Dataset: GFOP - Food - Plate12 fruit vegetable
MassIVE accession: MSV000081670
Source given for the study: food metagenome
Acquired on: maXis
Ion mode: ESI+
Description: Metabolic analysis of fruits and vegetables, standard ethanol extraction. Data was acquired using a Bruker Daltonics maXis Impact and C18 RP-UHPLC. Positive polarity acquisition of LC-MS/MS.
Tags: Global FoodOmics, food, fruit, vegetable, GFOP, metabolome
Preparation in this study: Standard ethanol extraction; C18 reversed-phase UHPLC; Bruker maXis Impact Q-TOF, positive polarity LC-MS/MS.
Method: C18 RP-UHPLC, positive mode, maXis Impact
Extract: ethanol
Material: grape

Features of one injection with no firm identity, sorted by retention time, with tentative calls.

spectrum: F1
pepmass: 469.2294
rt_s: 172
114.1026 5 "C5H12N3+"
144.0682 4
145.0294 5 "C9H5O2+"
162.0747 5
177.0550 100 "C10H9O3+"
178.0573 13
213.1228 4
247.1454 4
248.1301 5
265.1552 4 "C14H21N2O3+"
290.1513 10 "C15H20N3O3+"
307.1764 37
308.1812 7
349.1891 5
373.1881 3
467.0924 3
469.2275 34 "precursor"
Interpretation: C21H33N4O8+; most likely C21H32N4O8 as [M+H]+. No structure assigned.

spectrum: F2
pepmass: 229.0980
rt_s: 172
115.0545 4 "C9H7+"
142.0659 4
182.0839 14 "C12H10N2+•"
183.0922 100 "C12H11N2+ loss of CH2O2"
184.0953 11
211.0863 3
229.0963 9 "precursor"
Interpretation: Likely CC1=NC(C(=O)O)Cc2c1[nH]c1ccccc21 (C13H12N2O2, [M+H]+).
Possible structures for C13H12N2O2 [M+H]+ (probability): CC1=NC(C(=O)O)Cc2c1[nH]c1ccccc21: 0.72 | something else: 0.28

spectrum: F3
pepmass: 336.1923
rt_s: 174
86.0978 17
120.0810 100 "C8H10N+"
121.0845 5
127.0377 3
132.0840 6
136.0617 6 "C4H10NO4+"
149.0588 4
156.0830 4
175.0886 4
177.0562 6
178.0871 9 "C10H12NO2+"
184.1130 3
188.1155 3
192.1023 3
223.1080 10 "C11H15N2O3+"
233.1676 5
Interpretation: Tentatively Phe-Ile-Gly, CCC(C)C(NC(=O)C(N)Cc1ccccc1)C(=O)NCC(=O)O or a related isomer (C17H25N3O4, [M+H]+).
Possible structures for C17H25N3O4 [M+H]+ (probability): Phe-Leu-Gly, CC(C)CC(NC(=O)C(N)Cc1ccccc1)C(=O)NCC(=O)O: 0.11 | Phe-Ile-Gly, CCC(C)C(NC(=O)C(N)Cc1ccccc1)C(=O)NCC(=O)O: 0.10 | something else: 0.79

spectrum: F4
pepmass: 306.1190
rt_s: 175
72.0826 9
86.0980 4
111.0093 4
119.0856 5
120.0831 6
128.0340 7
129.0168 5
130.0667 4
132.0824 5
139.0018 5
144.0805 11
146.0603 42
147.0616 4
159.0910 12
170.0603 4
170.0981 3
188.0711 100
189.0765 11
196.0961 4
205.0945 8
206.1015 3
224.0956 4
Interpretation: Ranked ion formulas (unconfirmed): C12H20NO8+ 0.65. Assuming C12H20NO8+: main product ions: 188.0711 C11H10NO2+, 170.0603 C11H8NO+, 119.0856 C9H11+. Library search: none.

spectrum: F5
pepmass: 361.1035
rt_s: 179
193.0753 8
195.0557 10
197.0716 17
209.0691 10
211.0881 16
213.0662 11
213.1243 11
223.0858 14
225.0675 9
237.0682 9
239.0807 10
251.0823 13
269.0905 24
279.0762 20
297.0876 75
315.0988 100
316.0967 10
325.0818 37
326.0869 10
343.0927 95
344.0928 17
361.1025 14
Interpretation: Losses from the precursor: H2O to 343.0927, 2 H2O to 325.0818, CH2O2 to 315.0988, CH2O2 + H2O to 297.0876. No formula scored well. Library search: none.

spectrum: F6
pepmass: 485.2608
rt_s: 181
72.0835 3
84.0459 6
86.0966 5 "C5H12N+"
116.0711 8 "C5H10NO2+"
132.1018 34 "C6H14NO2+"
141.1025 10 "C7H13N2O+"
169.0970 13 "C8H13N2O2+"
170.0971 4 "C12H12N+"
171.1475 16
172.1517 6
197.1291 30 "C10H17N2O2+"
198.1345 5
199.1416 16
213.1230 100 "C10H17N2O3+"
214.1276 18
215.1306 3
243.1341 45 "C11H19N2O4+"
244.1392 6
284.1606 9 "C13H22N3O4+"
285.1662 4
325.2106 5
483.2425 4
Interpretation: Best ion formula, uncertain: C22H37N4O8+. This scan alone may not settle the call.
Possible structures for C11H18N2O4 [2M+H]+ (probability): Pyroglutamylleucine, CC(C)CC(NC(=O)C1CCC(=O)N1)C(=O)O: 0.30 | CC(C)CC1NC(=O)C(CCC(=O)O)NC1=O: 0.07 | PyroglutamylIsoleucine, CCC(C)C(NC(=O)C1CCC(=O)N1)C(=O)O: 0.04 | something else: 0.59

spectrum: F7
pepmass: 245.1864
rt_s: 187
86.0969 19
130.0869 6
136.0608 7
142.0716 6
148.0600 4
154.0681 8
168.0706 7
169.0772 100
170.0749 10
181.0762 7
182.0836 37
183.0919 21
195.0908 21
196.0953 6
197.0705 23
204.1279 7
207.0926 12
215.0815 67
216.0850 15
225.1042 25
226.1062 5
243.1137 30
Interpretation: The ion is C12H25N2O3+. This scan alone may not settle the call. Much of the strong signal is not assigned to this ion.

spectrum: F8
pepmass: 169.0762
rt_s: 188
115.0551 17 "C9H7+ loss of C2H2N2"
116.0529 1
129.0415 1
129.0582 1
140.0505 1 "C10H6N+ loss of CH3N"
141.0587 2
142.0656 11 "C10H8N+ loss of HCN"
169.0764 100 "precursor"
Interpretation: [M+H]+ of C11H8N2; best candidate, uncertain: Norharman, c1ccc2c(c1)[nH]c1cnccc12.
Possible structures for C11H8N2 [M+H]+ (probability): Norharman, c1ccc2c(c1)[nH]c1cnccc12: 0.57 | 5-Carboline, c1ccc2c(c1)[nH]c1ccncc12: 0.05 | something else: 0.38
